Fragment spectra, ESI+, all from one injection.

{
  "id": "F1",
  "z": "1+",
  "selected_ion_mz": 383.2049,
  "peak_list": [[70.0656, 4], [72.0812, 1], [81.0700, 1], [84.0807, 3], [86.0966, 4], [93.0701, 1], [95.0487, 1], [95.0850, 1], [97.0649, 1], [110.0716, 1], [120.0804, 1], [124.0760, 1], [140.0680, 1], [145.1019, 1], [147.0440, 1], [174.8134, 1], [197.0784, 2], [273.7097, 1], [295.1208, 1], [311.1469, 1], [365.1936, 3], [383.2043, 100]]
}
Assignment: Mass differences fit H2O to 365.1936. Low-mass fragments fit 145.1019 C11H13+, 124.0760 C7H10NO+, 120.0804 C8H10N+, 97.0649 C6H9O+, 95.0850 C7H11+, 93.0701 C7H9+, 86.0966 C5H12N+, 84.0807 C5H10N+, 81.0700 C6H9+, 72.0812 C4H10N+, 70.0656 C4H8N+. Commonly read as 120.0804 (phenylalanine immonium), 86.0966 (leucine or isoleucine immonium), 84.0807 (lysine or pipecolate immonium), though other structures fit. No confident formula. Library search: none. It comes off at 2.9 min.

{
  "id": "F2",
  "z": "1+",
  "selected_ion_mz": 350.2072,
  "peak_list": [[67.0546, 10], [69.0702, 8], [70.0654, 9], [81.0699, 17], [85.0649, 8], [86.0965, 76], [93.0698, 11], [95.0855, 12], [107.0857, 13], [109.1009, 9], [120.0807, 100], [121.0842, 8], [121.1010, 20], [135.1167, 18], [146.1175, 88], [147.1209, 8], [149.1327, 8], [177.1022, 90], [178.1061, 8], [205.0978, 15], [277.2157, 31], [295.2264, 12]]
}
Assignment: Ion C18H28N3O4+, likely [M+H]+ of C18H27N3O4; structure open. It comes off at 2.9 min.
Peaks: 277.2157 = C16H27N3O+•; 205.0978 = C11H13N2O2+; 177.1022 = C10H13N2O+; 149.1327 = C11H17+; 146.1175 = C7H16NO2+; 135.1167 = C10H15+; 121.1010 = C9H13+; 120.0807 = C8H10N+; 109.1009 = C8H13+; 107.0857 = C8H11+; 95.0855 = C7H11+; 93.0698 = C7H9+; 86.0965 = C5H12N+; 85.0649 = C5H9O+; 81.0699 = C6H9+; 70.0654 = C4H8N+; 69.0702 = C5H9+; 67.0546 = C5H7+
Chance of each structure for C18H27N3O4 [M+H]+: CCC(C)C(NC(=O)C(Cc1ccccc1)NC(=O)CN)C(=O)OC (in silico) 0.06; COC(=O)C(CC(C)C)NC(=O)C(Cc1ccccc1)NC(=O)CN 0.05; not listed 0.89

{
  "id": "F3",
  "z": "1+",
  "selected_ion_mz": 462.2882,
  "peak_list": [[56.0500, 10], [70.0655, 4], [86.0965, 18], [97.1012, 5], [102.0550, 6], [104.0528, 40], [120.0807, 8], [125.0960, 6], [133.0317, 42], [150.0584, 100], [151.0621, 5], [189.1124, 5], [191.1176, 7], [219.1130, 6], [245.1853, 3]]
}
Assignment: Ion formula probably C23H44NO6S+. It comes off at 2.9 min.
Peaks: 189.1124 = C9H17O4+; 150.0584 = C5H12NO2S+; 133.0317 = C5H9O2S+; 125.0960 = C8H13O+; 120.0807 = C8H10N+; 104.0528 = C4H10NS+; 102.0550 = C4H8NO2+; 97.1012 = C7H13+; 86.0965 = C5H12N+; 56.0500 = C3H6N+

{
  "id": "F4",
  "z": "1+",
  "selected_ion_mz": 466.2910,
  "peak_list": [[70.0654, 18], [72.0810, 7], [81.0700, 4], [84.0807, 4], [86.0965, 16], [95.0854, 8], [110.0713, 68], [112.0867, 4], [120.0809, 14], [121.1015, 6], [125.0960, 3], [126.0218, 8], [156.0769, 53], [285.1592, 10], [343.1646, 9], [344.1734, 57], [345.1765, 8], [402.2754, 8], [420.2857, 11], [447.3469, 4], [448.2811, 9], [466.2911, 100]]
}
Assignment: Ion C24H40N3O6+, likely [M+H]+ of C24H39N3O6; structure open. A better scan would help confirm this. It comes off at 3.0 min.
Peaks: 466.2911 = precursor; 448.2811 = C24H38N3O5+ (loss of H2O); 420.2857 = C23H38N3O4+ (loss of CH2O2); 402.2754 = C23H36N3O3+ (loss of CH2O2 + H2O); 156.0769 = C6H10N3O2+; 125.0960 = C8H13O+; 121.1015 = C9H13+; 120.0809 = C8H10N+; 112.0867 = C5H10N3+; 110.0713 = C5H8N3+; 95.0854 = C7H11+; 86.0965 = C5H12N+; 84.0807 = C5H10N+; 81.0700 = C6H9+; 72.0810 = C4H10N+; 70.0654 = C4H8N+

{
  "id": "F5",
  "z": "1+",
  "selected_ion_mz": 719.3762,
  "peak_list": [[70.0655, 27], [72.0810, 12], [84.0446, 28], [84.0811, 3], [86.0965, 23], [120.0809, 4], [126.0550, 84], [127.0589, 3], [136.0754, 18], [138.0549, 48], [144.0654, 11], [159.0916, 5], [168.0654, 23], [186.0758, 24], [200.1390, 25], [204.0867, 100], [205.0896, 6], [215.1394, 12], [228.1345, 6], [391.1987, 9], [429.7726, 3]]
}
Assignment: Ion formula probably C34H59N2O12S+. It comes off at 3.0 min.
Peaks: 215.1394 = C10H19N2O3+; 204.0867 = C8H14NO5+; 186.0758 = C8H12NO4+; 168.0654 = C8H10NO3+; 159.0916 = C10H11N2+; 144.0654 = C6H10NO3+; 138.0549 = C7H8NO2+; 136.0754 = C8H10NO+; 126.0550 = C6H8NO2+; 120.0809 = C8H10N+; 86.0965 = C5H12N+; 84.0446 = C4H6NO+; 72.0810 = C4H10N+; 70.0655 = C4H8N+

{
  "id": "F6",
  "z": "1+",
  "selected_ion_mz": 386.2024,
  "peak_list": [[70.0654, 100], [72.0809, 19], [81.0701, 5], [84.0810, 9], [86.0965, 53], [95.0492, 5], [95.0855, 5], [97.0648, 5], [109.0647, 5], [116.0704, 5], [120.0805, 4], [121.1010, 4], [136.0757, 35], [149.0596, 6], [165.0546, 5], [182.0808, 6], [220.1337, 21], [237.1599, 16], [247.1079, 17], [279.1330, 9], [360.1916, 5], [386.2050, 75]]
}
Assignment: Low-mass fragments fit 116.0704 C5H10NO2+, 86.0965 C5H12N+, 84.0810 C5H10N+, 81.0701 C6H9+, 72.0809 C4H10N+, 70.0654 C4H8N+. Commonly read as 86.0965 (leucine or isoleucine immonium), 70.0654 (proline immonium), though other structures fit. No confident formula. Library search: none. It comes off at 3.0 min.

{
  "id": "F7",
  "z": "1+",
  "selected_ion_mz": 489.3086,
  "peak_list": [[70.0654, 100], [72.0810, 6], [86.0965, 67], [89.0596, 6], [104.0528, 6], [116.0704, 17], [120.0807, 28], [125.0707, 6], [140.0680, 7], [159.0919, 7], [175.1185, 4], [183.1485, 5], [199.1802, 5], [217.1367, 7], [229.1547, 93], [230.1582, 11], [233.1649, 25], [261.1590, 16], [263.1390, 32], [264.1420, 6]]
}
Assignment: Ion formula probably C26H41N4O5+. A better scan would help confirm this. It comes off at 3.0 min.
Peaks: 263.1390 = C14H19N2O3+; 261.1590 = C15H21N2O2+; 233.1649 = C14H21N2O+; 229.1547 = C11H21N2O3+; 199.1802 = C11H23N2O+; 183.1485 = C10H19N2O+; 175.1185 = C6H15N4O2+; 159.0919 = C10H11N2+; 125.0707 = C6H9N2O+; 120.0807 = C8H10N+; 116.0704 = C5H10NO2+; 86.0965 = C5H12N+; 72.0810 = C4H10N+; 70.0654 = C4H8N+

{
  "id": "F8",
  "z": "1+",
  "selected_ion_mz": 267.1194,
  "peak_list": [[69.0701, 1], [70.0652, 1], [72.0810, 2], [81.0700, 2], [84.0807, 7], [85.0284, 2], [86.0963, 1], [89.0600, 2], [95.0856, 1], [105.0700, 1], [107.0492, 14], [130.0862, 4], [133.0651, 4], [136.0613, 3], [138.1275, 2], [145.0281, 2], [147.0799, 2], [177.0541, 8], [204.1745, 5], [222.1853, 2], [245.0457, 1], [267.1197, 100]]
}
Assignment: Low-mass fragments fit 105.0700 C8H9+, 95.0856 C7H11+, 89.0600 C4H9O2+, 85.0284 C4H5O2+, 81.0700 C6H9+, 72.0810 C4H10N+, 70.0652 C4H8N+, 69.0701 C5H9+. No confident formula. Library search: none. It comes off at 3.0 min.

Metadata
Species: Mus musculus
Acquired on: Q Exactive
Study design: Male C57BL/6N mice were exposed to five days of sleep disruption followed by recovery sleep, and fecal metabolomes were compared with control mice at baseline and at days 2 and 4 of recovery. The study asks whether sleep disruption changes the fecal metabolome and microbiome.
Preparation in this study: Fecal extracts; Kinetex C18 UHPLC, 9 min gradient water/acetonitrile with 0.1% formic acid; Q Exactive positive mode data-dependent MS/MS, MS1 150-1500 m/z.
Material: feces
Strain: C57BL/6N
Method: C18 UHPLC, Q Exactive, positive mode
Title: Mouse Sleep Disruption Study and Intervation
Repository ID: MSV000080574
